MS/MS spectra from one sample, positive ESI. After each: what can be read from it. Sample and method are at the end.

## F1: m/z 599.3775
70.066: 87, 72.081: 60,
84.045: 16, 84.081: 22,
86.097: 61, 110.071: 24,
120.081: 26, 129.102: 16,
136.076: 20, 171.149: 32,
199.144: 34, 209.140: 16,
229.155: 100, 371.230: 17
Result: Ion C28H51N6O8+, likely [M+H]+ of C28H50N6O8; structure open. Observed at 140 s.

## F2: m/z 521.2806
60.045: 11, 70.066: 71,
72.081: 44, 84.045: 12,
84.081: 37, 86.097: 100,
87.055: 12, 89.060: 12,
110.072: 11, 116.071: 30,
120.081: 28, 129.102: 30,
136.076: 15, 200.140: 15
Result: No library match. No confident formula. Low-mass fragments fit 136.076 C8H10NO+, 116.071 C5H10NO2+, 89.060 C4H9O2+, 87.055 C3H7N2O+, 86.097 C5H12N+, 84.081 C5H10N+, 72.081 C4H10N+, 70.066 C4H8N+. Possible markers: 136.076 (tyrosine immonium), 86.097 (leucine or isoleucine immonium), 84.081 (lysine or pipecolate immonium). Observed at 141 s.

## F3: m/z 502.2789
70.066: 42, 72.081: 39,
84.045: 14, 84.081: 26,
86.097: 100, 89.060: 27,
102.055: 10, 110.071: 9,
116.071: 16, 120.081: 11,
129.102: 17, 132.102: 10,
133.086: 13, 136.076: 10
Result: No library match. No confident formula. Low-mass fragments fit 116.071 C5H10NO2+, 102.055 C4H8NO2+, 89.060 C4H9O2+, 86.097 C5H12N+, 84.081 C5H10N+, 84.045 C4H6NO+, 72.081 C4H10N+, 70.066 C4H8N+. Possible markers: 89.060 (polyethylene glycol unit), 86.097 (leucine or isoleucine immonium), 84.081 (lysine or pipecolate immonium). Observed at 142 s.

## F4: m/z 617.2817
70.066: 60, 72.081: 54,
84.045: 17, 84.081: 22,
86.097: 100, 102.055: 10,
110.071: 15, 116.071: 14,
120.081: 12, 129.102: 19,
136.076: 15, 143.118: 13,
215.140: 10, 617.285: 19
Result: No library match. No confident formula. Low-mass fragments fit 116.071 C5H10NO2+, 102.055 C4H8NO2+, 86.097 C5H12N+, 84.081 C5H10N+, 84.045 C4H6NO+, 72.081 C4H10N+, 70.066 C4H8N+. Possible markers: 86.097 (leucine or isoleucine immonium), 84.081 (lysine or pipecolate immonium), 84.045 (glutamate or glutamine fragment). Observed at 142 s.

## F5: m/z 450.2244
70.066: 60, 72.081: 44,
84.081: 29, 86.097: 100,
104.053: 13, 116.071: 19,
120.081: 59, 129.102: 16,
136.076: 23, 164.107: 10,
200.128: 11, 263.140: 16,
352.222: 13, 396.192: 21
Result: Tentative composition C20H33N3NaO7+. Another ion of the same compound would help confirm this. Observed at 142 s.

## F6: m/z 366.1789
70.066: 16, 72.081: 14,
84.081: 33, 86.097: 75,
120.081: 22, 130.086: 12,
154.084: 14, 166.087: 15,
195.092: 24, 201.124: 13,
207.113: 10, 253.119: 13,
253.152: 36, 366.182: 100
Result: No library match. No confident formula. Low-mass fragments fit 86.097 C5H12N+, 84.081 C5H10N+, 72.081 C4H10N+, 70.066 C4H8N+. Possible markers: 86.097 (leucine or isoleucine immonium), 84.081 (lysine or pipecolate immonium), 70.066 (proline immonium). Observed at 143 s.

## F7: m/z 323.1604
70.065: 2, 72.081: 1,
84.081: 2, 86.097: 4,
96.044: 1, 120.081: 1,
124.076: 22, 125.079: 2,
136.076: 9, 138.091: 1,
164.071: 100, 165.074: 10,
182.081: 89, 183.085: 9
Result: Tentative composition C16H23N2O5+. Observed at 143 s.

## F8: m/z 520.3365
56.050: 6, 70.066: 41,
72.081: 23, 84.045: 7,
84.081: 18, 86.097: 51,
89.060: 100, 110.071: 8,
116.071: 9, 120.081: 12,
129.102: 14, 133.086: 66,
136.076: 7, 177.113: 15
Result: Tentative composition C22H50NO12+. Observed at 144 s.

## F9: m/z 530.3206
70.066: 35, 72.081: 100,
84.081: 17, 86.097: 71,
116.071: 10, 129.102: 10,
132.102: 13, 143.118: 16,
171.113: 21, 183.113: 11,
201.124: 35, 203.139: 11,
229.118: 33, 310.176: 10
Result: Ion C24H44N5O8+, likely [M+H]+ of C24H43N5O8; structure open. Likely class: Carboxylic acids and derivatives. A better scan would help confirm this. Observed at 144 s.

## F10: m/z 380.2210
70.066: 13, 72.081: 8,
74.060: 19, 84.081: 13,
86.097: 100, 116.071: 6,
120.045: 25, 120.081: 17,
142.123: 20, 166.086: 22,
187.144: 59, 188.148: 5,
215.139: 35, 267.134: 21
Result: Tentatively Ile-Thr-Phe, CCC(C)C(N)C(=O)NC(C(=O)NC(Cc1ccccc1)C(=O)O)C(C)O or a related isomer (C19H29N3O5, [M+H]+). Likely class: Polypeptides. Observed at 144 s.
Structure candidates for C19H29N3O5 [M+H]+, most likely first: 0.56 Ile-Thr-Phe, CCC(C)C(N)C(=O)NC(C(=O)NC(Cc1ccccc1)C(=O)O)C(C)O; 0.08 Leu-Thr-Phe, CC(C)CC(N)C(=O)NC(C(=O)NC(Cc1ccccc1)C(=O)O)C(C)O; 0.36 something else

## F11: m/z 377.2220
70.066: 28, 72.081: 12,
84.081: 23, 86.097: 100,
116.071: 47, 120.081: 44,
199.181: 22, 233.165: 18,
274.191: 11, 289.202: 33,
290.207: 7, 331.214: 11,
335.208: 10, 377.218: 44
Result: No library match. Tentative formulas, best first: C16H33N4O4S+, score 0.16. Low-mass fragments fit 116.071 C5H10NO2+, 86.097 C5H12N+, 84.081 C5H10N+, 72.081 C4H10N+, 70.066 C4H8N+. Possible markers: 86.097 (leucine or isoleucine immonium), 84.081 (lysine or pipecolate immonium), 70.066 (proline immonium). Observed at 144 s.

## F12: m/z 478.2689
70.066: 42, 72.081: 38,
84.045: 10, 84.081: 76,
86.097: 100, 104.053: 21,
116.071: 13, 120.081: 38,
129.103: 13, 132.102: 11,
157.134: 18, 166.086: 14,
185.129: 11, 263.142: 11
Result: Tentative composition C23H36N5O6+. A better scan would help confirm this. Observed at 145 s.

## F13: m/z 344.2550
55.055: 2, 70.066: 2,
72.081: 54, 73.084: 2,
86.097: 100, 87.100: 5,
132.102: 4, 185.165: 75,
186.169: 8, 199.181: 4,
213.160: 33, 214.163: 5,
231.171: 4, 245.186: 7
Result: Tentatively Val-Leu-Ile, CCC(C)C(NC(=O)C(CC(C)C)NC(=O)C(N)C(C)C)C(=O)O or a related isomer (C17H33N3O4, [M+H]+). Likely class: Polypeptides. Observed at 145 s.
Structure candidates for C17H33N3O4 [M+H]+, most likely first: 0.06 Val-Ile-Ile, CCC(C)C(NC(=O)C(NC(=O)C(N)C(C)C)C(C)CC)C(=O)O; 0.04 Val-Ile-Leu, CCC(C)C(NC(=O)C(N)C(C)C)C(=O)NC(CC(C)C)C(=O)O; 0.03 Val-Leu-Ile, CCC(C)C(NC(=O)C(CC(C)C)NC(=O)C(N)C(C)C)C(=O)O; 0.87 something else

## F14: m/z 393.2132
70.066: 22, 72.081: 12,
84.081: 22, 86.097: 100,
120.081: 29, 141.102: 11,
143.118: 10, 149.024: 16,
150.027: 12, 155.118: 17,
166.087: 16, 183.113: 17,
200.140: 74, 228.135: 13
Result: Tentatively Asn-Ile-Phe, CCC(C)C(NC(=O)C(N)CC(N)=O)C(=O)NC(Cc1ccccc1)C(=O)O or a related isomer (C19H28N4O5, [M+H]+). Likely class: Polypeptides. Observed at 146 s.
Structure candidates for C19H28N4O5 [M+H]+, most likely first: 0.09 Asn-Ile-Phe, CCC(C)C(NC(=O)C(N)CC(N)=O)C(=O)NC(Cc1ccccc1)C(=O)O; 0.08 Asn-Leu-Phe, CC(C)CC(NC(=O)C(N)CC(N)=O)C(=O)NC(Cc1ccccc1)C(=O)O; 0.83 something else

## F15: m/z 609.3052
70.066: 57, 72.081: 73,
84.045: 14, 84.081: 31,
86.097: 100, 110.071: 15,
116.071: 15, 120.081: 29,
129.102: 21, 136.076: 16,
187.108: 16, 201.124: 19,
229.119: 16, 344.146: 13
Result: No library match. No confident formula. Low-mass fragments fit 116.071 C5H10NO2+, 86.097 C5H12N+, 84.081 C5H10N+, 84.045 C4H6NO+, 72.081 C4H10N+, 70.066 C4H8N+. Possible markers: 86.097 (leucine or isoleucine immonium), 84.081 (lysine or pipecolate immonium), 70.066 (proline immonium). Observed at 146 s.

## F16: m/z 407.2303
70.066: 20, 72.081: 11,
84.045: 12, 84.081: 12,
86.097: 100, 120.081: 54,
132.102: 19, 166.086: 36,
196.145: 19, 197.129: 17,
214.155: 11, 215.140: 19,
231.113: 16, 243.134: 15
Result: Tentatively Gln-Leu-Phe, CC(C)CC(NC(=O)C(N)CCC(N)=O)C(=O)NC(Cc1ccccc1)C(=O)O or a related isomer (C20H30N4O5, [M+H]+). Observed at 147 s.

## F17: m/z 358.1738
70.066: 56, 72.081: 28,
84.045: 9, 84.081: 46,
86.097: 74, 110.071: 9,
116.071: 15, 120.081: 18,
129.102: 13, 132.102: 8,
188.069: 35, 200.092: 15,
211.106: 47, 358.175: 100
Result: Tentative composition C17H25N3NaO4+. Observed at 148 s.

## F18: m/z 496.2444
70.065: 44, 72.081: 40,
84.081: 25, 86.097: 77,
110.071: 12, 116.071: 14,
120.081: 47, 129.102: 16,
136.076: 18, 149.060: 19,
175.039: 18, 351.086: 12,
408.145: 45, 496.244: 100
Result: Tentative composition C27H34N3O6+. This spectrum alone may not be enough to confirm it. Observed at 148 s.

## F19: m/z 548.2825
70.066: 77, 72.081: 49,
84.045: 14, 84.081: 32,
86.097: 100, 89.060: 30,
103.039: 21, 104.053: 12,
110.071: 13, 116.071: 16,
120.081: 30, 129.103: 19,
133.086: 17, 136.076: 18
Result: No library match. Tentative formulas, best first: C24H42N3O11+, score 0.12. Low-mass fragments fit 116.071 C5H10NO2+, 103.039 C4H7O3+, 89.060 C4H9O2+, 86.097 C5H12N+, 84.081 C5H10N+, 84.045 C4H6NO+, 72.081 C4H10N+, 70.066 C4H8N+. Possible markers: 89.060 (polyethylene glycol unit), 86.097 (leucine or isoleucine immonium), 84.081 (lysine or pipecolate immonium). Observed at 148 s.

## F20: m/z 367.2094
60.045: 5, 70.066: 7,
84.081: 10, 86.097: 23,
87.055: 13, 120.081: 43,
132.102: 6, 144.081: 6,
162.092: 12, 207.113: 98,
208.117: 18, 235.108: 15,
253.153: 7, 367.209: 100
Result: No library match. Tentative formulas, best first: C16H27N6O4+, score 0.09. Low-mass fragments fit 144.081 C10H10N+, 87.055 C3H7N2O+, 86.097 C5H12N+, 84.081 C5H10N+, 70.066 C4H8N+, 60.045 C2H6NO+. Possible markers: 86.097 (leucine or isoleucine immonium). Observed at 148 s.

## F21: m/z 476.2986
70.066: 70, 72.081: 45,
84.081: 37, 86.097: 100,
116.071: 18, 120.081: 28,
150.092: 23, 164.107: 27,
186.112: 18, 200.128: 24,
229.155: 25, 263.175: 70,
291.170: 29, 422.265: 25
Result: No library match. No confident formula. Mass differences fit 3 H2O to 422.265. Low-mass fragments fit 116.071 C5H10NO2+, 86.097 C5H12N+, 84.081 C5H10N+, 72.081 C4H10N+, 70.066 C4H8N+. Possible markers: 86.097 (leucine or isoleucine immonium), 84.081 (lysine or pipecolate immonium), 70.066 (proline immonium). Observed at 149 s.

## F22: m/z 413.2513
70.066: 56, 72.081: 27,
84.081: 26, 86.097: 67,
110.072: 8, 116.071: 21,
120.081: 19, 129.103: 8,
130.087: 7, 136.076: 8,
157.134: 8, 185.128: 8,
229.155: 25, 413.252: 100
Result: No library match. Tentative formulas, best first: C18H33N6O5+, score 0.32. Low-mass fragments fit 157.134 C8H17N2O+, 130.087 C6H12NO2+, 116.071 C5H10NO2+, 86.097 C5H12N+, 84.081 C5H10N+, 72.081 C4H10N+, 70.066 C4H8N+. Possible markers: 86.097 (leucine or isoleucine immonium), 84.081 (lysine or pipecolate immonium), 70.066 (proline immonium). Observed at 149 s.

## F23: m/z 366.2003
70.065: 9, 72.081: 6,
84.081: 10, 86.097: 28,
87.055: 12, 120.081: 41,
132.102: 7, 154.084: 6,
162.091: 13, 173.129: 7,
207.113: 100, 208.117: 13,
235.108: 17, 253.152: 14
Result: Ion C18H28N3O5+, likely [M+H]+ of C18H27N3O5; structure open. Likely class: Polypeptides. Observed at 149 s.
Structure candidates for C18H27N3O5 [M+H]+, most likely first: 0.17 Ser-Phe-Ile, CCC(C)C(NC(=O)C(Cc1ccccc1)NC(=O)C(N)CO)C(=O)O; 0.83 something else

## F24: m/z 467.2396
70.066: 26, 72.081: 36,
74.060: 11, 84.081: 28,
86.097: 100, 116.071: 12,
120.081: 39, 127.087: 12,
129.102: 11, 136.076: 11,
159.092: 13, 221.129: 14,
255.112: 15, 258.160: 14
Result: Tentative composition C23H35N2O8+. This spectrum alone may not be enough to confirm it. Observed at 150 s.

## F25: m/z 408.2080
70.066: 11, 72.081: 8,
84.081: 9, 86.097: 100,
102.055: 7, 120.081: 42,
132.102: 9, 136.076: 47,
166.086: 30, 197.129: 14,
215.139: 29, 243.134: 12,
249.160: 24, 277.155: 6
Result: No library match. No confident formula. Low-mass fragments fit 102.055 C4H8NO2+, 86.097 C5H12N+, 84.081 C5H10N+, 72.081 C4H10N+, 70.066 C4H8N+. Possible markers: 86.097 (leucine or isoleucine immonium). Observed at 150 s.

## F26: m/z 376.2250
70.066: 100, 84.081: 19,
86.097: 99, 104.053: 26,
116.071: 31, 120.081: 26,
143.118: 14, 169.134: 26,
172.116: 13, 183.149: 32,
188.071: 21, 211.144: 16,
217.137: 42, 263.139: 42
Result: Ion C20H30N3O4+, likely [M+H]+ of C20H29N3O4; structure open. Observed at 150 s.

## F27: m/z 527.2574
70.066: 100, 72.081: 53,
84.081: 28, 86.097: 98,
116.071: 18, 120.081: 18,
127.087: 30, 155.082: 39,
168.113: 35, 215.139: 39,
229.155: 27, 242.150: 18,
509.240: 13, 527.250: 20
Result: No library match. No confident formula. Low-mass fragments fit 116.071 C5H10NO2+, 86.097 C5H12N+, 84.081 C5H10N+, 72.081 C4H10N+, 70.066 C4H8N+. Possible markers: 86.097 (leucine or isoleucine immonium), 84.081 (lysine or pipecolate immonium), 70.066 (proline immonium). Observed at 150 s.

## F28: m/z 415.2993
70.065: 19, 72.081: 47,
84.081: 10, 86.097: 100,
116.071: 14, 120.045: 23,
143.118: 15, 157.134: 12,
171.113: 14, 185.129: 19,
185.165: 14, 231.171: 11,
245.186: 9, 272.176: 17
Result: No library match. Tentative formulas, best first: C22H43N2O3S+, score 0.28. Low-mass fragments fit 116.071 C5H10NO2+, 86.097 C5H12N+, 84.081 C5H10N+, 72.081 C4H10N+, 70.065 C4H8N+. Possible markers: 86.097 (leucine or isoleucine immonium), 70.065 (proline immonium). Observed at 151 s.

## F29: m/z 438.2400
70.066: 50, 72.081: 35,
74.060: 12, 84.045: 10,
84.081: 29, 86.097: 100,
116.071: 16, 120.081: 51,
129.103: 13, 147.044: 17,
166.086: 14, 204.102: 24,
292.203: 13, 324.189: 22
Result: [M+H]+ of C25H31N3O4; best candidate, uncertain: Dicoumaroyl Spermidine, O=C(C=Cc1ccc(O)cc1)NCCCCNCCCNC(=O)C=Cc1ccc(O)cc1. Observed at 151 s.
Structure candidates for C25H31N3O4 [M+H]+, most likely first: 0.63 Dicoumaroyl Spermidine, O=C(C=Cc1ccc(O)cc1)NCCCCNCCCNC(=O)C=Cc1ccc(O)cc1; 0.05 O=C1CC(c2ccc(O)cc2)NCCCN(C(=O)C=Cc2ccc(O)cc2)CCCCN1; 0.03 NCCCNCCCCN(C(=O)C=Cc1ccc(O)cc1)C(=O)C=Cc1ccc(O)cc1; 0.29 something else

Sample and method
Sample origin: Mus musculus
Instrument: QExactive
Run details: material: feces; strain: DBA/2J; time: 2 weeks
Dataset: Mouse Paroxetine administration
Accession: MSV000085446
